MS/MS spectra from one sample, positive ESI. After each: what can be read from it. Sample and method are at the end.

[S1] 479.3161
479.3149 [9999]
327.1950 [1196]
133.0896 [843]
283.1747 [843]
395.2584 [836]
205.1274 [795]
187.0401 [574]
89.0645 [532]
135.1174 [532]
Ion formula probably C29H44NaO4+. This scan alone may not settle the call. Estimated probability 0.70. Retention time: 461 s.
Structure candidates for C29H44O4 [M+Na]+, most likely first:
- Callystatin A, CCC(C=CC1CC=CC(=O)O1)=CC(C)CC=CC(C)=CC(C)C(=O)C(C)C(O)C(C)CC: 26%
- COc1cc(C)c(OC)c(CC=C(C)CCC=C(C)CCCC(C)C(=O)CC2OC2(C)C)c1: 4%
- none of these: 70%
Assigned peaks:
- 135.1174 C10H15+
- 187.0401 C11H7O3+
- 479.3149 C29H44NaO4+ precursor

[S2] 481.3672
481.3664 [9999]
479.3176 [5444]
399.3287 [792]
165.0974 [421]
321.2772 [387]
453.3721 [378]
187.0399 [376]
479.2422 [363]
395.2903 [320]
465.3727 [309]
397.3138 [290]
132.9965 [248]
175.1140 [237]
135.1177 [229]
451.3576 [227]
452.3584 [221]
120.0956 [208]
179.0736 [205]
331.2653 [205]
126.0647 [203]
Ion formula probably C30H50NaO3+. This ion alone may not settle the call. Retention time: 484 s.

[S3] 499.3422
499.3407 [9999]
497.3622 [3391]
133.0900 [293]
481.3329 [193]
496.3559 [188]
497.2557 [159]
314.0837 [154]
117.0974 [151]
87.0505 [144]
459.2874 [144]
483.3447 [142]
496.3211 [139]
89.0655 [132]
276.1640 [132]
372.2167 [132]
Ion formula probably C29H48NaO5+. This scan alone may not settle the call. Retention time: 483 s.

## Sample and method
Species: Mus musculus
MS platform: impact
Sample metadata: time: day 10 post-infection; infection phase: post; method: LC-MS C18 positive ESI, maXis Impact; extract: 50% methanol; latitude and longitude as deposited: 32.84 N, 117.26 W; material: feces; treatment: uninfected control; health: healthy
Repository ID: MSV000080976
